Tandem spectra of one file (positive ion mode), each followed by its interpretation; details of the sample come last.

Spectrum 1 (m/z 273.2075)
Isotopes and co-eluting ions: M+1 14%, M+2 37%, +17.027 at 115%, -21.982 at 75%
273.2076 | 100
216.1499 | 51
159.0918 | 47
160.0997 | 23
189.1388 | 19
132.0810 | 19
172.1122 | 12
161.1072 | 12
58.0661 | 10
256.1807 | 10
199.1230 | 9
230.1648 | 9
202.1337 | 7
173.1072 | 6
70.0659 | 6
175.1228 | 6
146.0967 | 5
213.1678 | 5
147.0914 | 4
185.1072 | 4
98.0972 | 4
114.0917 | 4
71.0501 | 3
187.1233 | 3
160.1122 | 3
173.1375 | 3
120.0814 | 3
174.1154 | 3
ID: Fragments with one fitting formula: 146.0967 C10H12N+, 132.0810 C9H10N+, 98.0972 C6H12N+, 71.0501 C4H7O+, 70.0659 C4H8N+, 58.0661 C3H8N+. RT 961 s. Energy setting: 40.

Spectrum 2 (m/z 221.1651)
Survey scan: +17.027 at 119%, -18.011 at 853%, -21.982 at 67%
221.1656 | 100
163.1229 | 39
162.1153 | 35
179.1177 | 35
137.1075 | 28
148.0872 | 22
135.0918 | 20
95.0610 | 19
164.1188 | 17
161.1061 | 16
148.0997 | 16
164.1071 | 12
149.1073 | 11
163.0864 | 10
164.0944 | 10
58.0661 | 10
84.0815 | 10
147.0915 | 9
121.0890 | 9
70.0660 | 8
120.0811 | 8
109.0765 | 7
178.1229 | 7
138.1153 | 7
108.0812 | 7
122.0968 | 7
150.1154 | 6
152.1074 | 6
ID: Composition C13H21N2O+; not identified further. This ion alone may not settle the call. (p = 0.93). RT 955 s. Energy setting: 40.
Peak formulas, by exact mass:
- 221.1656 precursor
- 178.1229 C11H16NO+ (C2H5N lost)
- 164.1071 C10H14NO+ (C3H7N lost)
- 164.0944 C9H12N2O+•
- 162.1153 C10H14N2+•
- 152.1074 C9H14NO+ (C4H7N lost)
- 150.1154 C9H14N2+•
- 149.1073 C9H13N2+ (C4H8O lost)
- 148.0997 C9H12N2+•
- 147.0915 C9H11N2+ (C4H10O lost)
- 137.1075 C8H13N2+ (C5H8O lost)
- 121.0890 C8H11N+•
- 109.0765 C6H9N2+
- 108.0812 C7H10N+
- 95.0610 C5H7N2+
- 84.0815 C5H10N+
- 70.0660 C4H8N+
- 58.0661 C3H8N+

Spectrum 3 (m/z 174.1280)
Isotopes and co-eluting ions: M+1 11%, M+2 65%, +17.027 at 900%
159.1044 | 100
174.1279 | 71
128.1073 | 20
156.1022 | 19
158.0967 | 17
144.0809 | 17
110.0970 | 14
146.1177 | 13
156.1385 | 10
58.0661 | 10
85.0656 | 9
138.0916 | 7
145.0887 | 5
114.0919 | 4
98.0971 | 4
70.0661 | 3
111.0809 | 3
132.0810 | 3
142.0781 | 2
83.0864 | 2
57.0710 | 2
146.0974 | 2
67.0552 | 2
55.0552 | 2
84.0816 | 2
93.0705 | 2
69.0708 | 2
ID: Likely formula C12H15N ([M+H]+, ion C12H16N+). (p = 0.75). RT 955 s. Energy setting: 40.
Peak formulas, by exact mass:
- 174.1279 precursor
- 159.1044 C11H13N+•
- 158.0967 C11H12N+ (CH4 lost)
- 144.0809 C10H10N+ (C2H6 lost)
- 110.0970 C7H12N+ (C5H4 lost)
- 58.0661 C3H8N+
Candidates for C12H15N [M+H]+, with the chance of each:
- 0.10 2,3,3,5-tetramethylindole, CC1=Nc2ccc(C)cc2C1(C)C
- 0.90 other

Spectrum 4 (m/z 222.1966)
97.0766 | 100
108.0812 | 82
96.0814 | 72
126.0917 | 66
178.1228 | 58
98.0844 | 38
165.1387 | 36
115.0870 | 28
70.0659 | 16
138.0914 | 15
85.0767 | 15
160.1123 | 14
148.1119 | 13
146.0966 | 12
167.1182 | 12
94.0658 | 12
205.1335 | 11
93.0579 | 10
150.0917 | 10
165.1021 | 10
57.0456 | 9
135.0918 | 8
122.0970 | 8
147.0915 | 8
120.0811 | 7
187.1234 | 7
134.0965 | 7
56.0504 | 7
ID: Tentative composition C13H24N3+. The call may need more than this one scan. (p = 0.77) The spectrum may be mixed. RT 962 s. Energy setting: 40.
Peak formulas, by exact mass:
- 165.1387 C10H17N2+ (C3H7N lost)
- 108.0812 C7H10N+
- 97.0766 C5H9N2+
- 96.0814 C6H10N+
- 94.0658 C6H8N+
- 93.0579 C6H7N+•
- 85.0767 C4H9N2+
- 70.0659 C4H8N+
- 57.0456 C2H5N2+
- 56.0504 C3H6N+

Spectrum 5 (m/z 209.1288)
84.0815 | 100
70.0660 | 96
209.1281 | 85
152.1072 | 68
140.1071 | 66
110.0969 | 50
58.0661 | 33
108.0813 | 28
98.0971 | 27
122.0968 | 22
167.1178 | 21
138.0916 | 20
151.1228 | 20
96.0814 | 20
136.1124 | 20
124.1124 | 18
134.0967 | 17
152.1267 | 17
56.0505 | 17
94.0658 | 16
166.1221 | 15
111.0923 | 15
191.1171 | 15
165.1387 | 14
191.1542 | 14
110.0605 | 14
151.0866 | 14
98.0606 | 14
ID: Tentative composition C11H17N2O2+. This ion alone may not settle the call. (p = 0.71) The spectrum may be mixed. RT 954 s. Energy setting: 40.
Peak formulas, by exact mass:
- 209.1281 precursor
- 167.1178 C9H15N2O+ (C2H2O lost)
- 165.1387 C10H17N2+ (CO2 lost)
- 152.1072 C9H14NO+ (C2H3NO lost)
- 151.0866 C8H11N2O+ (C3H6O lost)
- 140.1071 C8H14NO+ (C3H3NO lost)
- 138.0916 C8H12NO+ (C3H5NO lost)
- 136.1124 C9H14N+ (C2H3NO2 lost)
- 124.1124 C8H14N+ (C3H3NO2 lost)
- 111.0923 C6H11N2+ (C5H6O2 lost)
- 110.0969 C7H12N+ (C4H5NO2 lost)
- 110.0605 C6H8NO+ (C5H9NO lost)
- 108.0813 C7H10N+
- 98.0971 C6H12N+
- 98.0606 C5H8NO+
- 96.0814 C6H10N+
- 94.0658 C6H8N+
- 84.0815 C5H10N+
- 70.0660 C4H8N+
- 58.0661 C3H8N+
- 56.0505 C3H6N+

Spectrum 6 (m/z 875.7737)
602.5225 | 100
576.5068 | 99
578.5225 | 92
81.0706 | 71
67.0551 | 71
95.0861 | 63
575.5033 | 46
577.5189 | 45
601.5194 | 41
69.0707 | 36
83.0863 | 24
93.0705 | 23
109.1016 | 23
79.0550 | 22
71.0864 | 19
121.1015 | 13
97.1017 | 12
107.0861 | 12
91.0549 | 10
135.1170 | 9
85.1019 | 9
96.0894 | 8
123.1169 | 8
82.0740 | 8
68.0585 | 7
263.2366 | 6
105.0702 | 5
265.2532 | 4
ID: Fragments with one fitting formula: 135.1170 C10H15+, 123.1169 C9H15+, 121.1015 C9H13+, 109.1016 C8H13+, 107.0861 C8H11+, 105.0702 C8H9+, 97.1017 C7H13+, 95.0861 C7H11+, 93.0705 C7H9+, 91.0549 C7H7+, 85.1019 C6H13+, 83.0863 C6H11+, 81.0706 C6H9+, 79.0550 C6H7+, 71.0864 C5H11+, 69.0707 C5H9+, 67.0551 C5H7+. The spectrum may be mixed. RT 955 s. Energy setting: 40.

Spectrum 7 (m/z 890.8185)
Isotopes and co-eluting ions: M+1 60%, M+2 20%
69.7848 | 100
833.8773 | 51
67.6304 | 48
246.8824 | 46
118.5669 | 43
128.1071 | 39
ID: Tentative composition C56H108NO6+. Much of the strong signal is not assigned to this ion. RT 955 s. Energy setting: 40.

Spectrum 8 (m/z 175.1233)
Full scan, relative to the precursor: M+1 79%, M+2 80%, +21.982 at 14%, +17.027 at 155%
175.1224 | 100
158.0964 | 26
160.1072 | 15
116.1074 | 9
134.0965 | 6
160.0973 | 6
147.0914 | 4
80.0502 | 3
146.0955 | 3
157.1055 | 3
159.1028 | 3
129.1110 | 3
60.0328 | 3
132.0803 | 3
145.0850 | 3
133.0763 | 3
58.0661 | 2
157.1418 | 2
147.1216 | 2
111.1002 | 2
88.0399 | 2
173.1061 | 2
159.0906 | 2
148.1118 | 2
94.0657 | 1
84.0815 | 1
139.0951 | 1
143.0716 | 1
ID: Precursor loses NH3 to 158.0964, C3H6 to 133.0763. Fragments with one fitting formula: 133.0763 C8H9N2+, 94.0657 C6H8N+, 80.0502 C5H6N+, 58.0661 C3H8N+. RT 962 s. Energy setting: 40.

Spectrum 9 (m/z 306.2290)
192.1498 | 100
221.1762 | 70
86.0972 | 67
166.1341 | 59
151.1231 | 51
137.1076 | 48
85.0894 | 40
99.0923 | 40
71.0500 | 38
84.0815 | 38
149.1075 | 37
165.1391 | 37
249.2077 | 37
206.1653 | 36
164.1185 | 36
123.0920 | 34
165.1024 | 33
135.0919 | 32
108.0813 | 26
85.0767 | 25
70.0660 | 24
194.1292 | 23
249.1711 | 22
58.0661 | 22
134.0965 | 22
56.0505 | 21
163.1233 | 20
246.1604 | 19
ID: Fragments with one fitting formula: 166.1341 C9H16N3+, 165.1391 C10H17N2+, 164.1185 C9H14N3+, 163.1233 C10H15N2+, 151.1231 C9H15N2+, 149.1075 C9H13N2+, 137.1076 C8H13N2+, 123.0920 C7H11N2+, 99.0923 C5H11N2+, 86.0972 C5H12N+, 85.0767 C4H9N2+, 84.0815 C5H10N+, 71.0500 C4H7O+, 70.0660 C4H8N+, 58.0661 C3H8N+, 56.0505 C3H6N+. The spectrum may be mixed. RT 964 s. Energy setting: 40.

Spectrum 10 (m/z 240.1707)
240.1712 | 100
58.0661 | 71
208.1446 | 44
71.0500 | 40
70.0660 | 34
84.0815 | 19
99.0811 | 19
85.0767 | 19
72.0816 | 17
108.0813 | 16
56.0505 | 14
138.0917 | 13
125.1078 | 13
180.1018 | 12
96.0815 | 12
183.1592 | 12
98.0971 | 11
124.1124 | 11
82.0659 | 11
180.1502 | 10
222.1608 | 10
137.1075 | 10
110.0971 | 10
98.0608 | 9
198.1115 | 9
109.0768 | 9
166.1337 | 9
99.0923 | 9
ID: Tentative composition C12H22N3O2+. This ion alone may not settle the call. (p = 0.89) The spectrum may be mixed. RT 964 s. Energy setting: 40.
Peak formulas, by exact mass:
- 240.1712 precursor
- 222.1608 C12H20N3O+ (H2O lost)
- 180.1502 C10H18N3+ (C2H4O2 lost)
- 138.0917 C8H12NO+
- 137.1075 C8H13N2+
- 125.1078 C7H13N2+
- 124.1124 C8H14N+
- 110.0971 C7H12N+
- 109.0768 C6H9N2+
- 108.0813 C7H10N+
- 99.0923 C5H11N2+
- 99.0811 C6H11O+
- 98.0971 C6H12N+
- 98.0608 C5H8NO+
- 96.0815 C6H10N+
- 85.0767 C4H9N2+
- 84.0815 C5H10N+
- 82.0659 C5H8N+
- 72.0816 C4H10N+
- 71.0500 C4H7O+
- 70.0660 C4H8N+
- 58.0661 C3H8N+
- 56.0505 C3H6N+

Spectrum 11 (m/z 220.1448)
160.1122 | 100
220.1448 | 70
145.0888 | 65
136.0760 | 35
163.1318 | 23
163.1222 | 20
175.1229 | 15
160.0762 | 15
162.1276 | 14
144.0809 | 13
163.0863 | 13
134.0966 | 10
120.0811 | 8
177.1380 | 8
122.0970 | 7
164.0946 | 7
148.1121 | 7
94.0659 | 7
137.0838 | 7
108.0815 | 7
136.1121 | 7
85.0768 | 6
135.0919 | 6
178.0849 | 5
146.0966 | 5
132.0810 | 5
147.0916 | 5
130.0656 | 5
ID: Tentative composition C12H18N3O+. (p = 0.58) The spectrum may be mixed. RT 953 s. Energy setting: 40.
Peak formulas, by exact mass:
- 220.1448 precursor
- 160.1122 C11H14N+ (CH4N2O lost)
- 160.0762 C10H10NO+ (C2H8N2 lost)
- 148.1121 C10H14N+ (C2H4N2O lost)
- 146.0966 C10H12N+ (C2H6N2O lost)
- 145.0888 C10H11N+•
- 144.0809 C10H10N+ (C2H8N2O lost)
- 136.1121 C9H14N+ (C3H4N2O lost)
- 136.0760 C8H10NO+ (C4H8N2 lost)
- 132.0810 C9H10N+ (C3H8N2O lost)
- 130.0656 C9H8N+ (C3H10N2O lost)
- 108.0815 C7H10N+
- 94.0659 C6H8N+
- 85.0768 C4H9N2+

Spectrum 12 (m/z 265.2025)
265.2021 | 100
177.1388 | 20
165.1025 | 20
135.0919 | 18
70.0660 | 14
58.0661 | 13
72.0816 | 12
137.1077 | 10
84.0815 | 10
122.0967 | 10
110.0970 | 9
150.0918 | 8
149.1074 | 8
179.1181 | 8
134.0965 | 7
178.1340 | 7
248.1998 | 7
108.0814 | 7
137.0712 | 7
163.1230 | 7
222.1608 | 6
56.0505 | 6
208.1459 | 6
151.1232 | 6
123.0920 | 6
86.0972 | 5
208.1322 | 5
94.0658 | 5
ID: Fragments with one fitting formula: 151.1232 C9H15N2+, 137.1077 C8H13N2+, 123.0920 C7H11N2+, 110.0970 C7H12N+, 108.0814 C7H10N+, 94.0658 C6H8N+, 86.0972 C5H12N+, 84.0815 C5H10N+, 72.0816 C4H10N+, 70.0660 C4H8N+, 58.0661 C3H8N+, 56.0505 C3H6N+. Candidate ion formulas, none certain: C14H25N4O+ 0.47. The spectrum may be mixed. RT 958 s. Energy setting: 40.

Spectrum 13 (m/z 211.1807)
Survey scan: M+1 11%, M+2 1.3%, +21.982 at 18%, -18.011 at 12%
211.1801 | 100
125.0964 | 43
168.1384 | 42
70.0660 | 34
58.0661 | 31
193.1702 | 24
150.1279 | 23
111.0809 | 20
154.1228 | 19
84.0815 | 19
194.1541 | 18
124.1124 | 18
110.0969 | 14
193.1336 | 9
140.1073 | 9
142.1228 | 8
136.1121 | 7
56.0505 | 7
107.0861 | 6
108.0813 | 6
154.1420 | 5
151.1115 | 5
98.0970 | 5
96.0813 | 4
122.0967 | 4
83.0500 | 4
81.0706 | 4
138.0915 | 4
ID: Precursor loses NH3 to 194.1541, H2O to 193.1702. Fragments with one fitting formula: 150.1279 C10H16N+, 136.1121 C9H14N+, 124.1124 C8H14N+, 111.0809 C7H11O+, 110.0969 C7H12N+, 108.0813 C7H10N+, 107.0861 C8H11+, 98.0970 C6H12N+, 96.0813 C6H10N+, 84.0815 C5H10N+, 83.0500 C5H7O+, 81.0706 C6H9+, 70.0660 C4H8N+, 58.0661 C3H8N+, 56.0505 C3H6N+. RT 963 s. Energy setting: 40.

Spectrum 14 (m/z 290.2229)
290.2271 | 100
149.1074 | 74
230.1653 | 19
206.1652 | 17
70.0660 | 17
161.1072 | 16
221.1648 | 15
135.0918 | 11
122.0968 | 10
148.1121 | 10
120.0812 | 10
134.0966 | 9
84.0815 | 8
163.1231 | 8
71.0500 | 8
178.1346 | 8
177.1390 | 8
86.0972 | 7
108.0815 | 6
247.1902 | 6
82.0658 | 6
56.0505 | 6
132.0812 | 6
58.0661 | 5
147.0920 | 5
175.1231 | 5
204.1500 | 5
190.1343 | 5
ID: Fragments with one fitting formula: 147.0920 C9H11N2+, 132.0812 C9H10N+, 108.0815 C7H10N+, 86.0972 C5H12N+, 84.0815 C5H10N+, 82.0658 C5H8N+, 71.0500 C4H7O+, 70.0660 C4H8N+, 58.0661 C3H8N+, 56.0505 C3H6N+. Candidate ion formulas, none certain: C17H28N3O+ 0.19. The spectrum may be mixed. RT 953 s. Energy setting: 40.

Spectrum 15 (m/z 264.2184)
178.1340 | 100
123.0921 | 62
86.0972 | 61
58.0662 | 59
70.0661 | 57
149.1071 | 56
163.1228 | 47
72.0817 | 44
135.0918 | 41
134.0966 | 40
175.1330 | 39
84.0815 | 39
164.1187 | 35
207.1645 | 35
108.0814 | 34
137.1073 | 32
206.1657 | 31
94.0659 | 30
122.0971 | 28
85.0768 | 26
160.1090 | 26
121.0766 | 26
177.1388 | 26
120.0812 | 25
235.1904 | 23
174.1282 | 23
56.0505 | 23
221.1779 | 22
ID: Fragments with one fitting formula: 164.1187 C9H14N3+, 123.0921 C7H11N2+, 121.0766 C7H9N2+, 86.0972 C5H12N+, 85.0768 C4H9N2+, 72.0817 C4H10N+, 58.0662 C3H8N+, 56.0505 C3H6N+. The spectrum may be mixed. RT 959 s. Energy setting: 40.

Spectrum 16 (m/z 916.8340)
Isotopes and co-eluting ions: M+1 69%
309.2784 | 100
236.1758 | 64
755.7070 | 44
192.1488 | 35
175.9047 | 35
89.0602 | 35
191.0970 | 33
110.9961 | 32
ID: Tentative composition C58H110NO6+. RT 958 s. Energy setting: 40.

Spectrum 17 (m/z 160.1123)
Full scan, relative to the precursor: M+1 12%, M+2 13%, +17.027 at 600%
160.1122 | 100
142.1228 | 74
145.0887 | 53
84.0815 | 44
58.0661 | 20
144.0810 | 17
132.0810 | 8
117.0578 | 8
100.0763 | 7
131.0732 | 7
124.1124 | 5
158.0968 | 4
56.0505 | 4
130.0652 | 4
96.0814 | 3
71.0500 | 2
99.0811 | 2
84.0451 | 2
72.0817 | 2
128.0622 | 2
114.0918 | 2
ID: Likely formula C11H13N ([M+H]+, ion C11H14N+). (p = 0.86). RT 956 s. Energy setting: 40.
Peak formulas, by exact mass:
- 160.1122 precursor
- 145.0887 C10H11N+•
- 144.0810 C10H10N+ (CH4 lost)
- 132.0810 C9H10N+ (C2H4 lost)
- 130.0652 C9H8N+ (C2H6 lost)
- 117.0578 C8H7N+•
- 84.0815 C5H10N+ (C6H4 lost)
- 58.0661 C3H8N+
- 56.0505 C3H6N+

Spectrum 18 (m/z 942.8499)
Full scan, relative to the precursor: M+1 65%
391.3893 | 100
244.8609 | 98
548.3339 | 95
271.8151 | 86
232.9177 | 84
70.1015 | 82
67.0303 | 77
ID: Tentative composition C60H112NO6+. Much of the strong signal is not assigned to this ion. RT 956 s. Energy setting: 40.

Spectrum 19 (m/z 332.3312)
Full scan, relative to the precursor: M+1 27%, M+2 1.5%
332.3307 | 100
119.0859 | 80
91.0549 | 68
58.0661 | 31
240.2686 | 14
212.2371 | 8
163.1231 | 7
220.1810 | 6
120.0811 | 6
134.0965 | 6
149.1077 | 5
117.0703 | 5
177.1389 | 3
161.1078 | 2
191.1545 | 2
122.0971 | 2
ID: Candidate ion formulas, none certain: C23H42N+ 0.80. Under C23H42N+: fragments: 119.0859 C9H11+, 117.0703 C9H9+, 91.0549 C7H7+, 58.0661 C3H8N+. RT 954 s. Energy setting: 40.

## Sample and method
Organism: Mus musculus
Instrument: Thermo Q Exactive Plus Orbitrap
Time: 8 weeks post-surgery
Material: heart
Genotype: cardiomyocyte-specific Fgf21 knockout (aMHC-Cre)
Method: positive ion mode, reversed phase C18
Treatment: transverse aortic constriction
Sample metadata: sample source: Heart
Study: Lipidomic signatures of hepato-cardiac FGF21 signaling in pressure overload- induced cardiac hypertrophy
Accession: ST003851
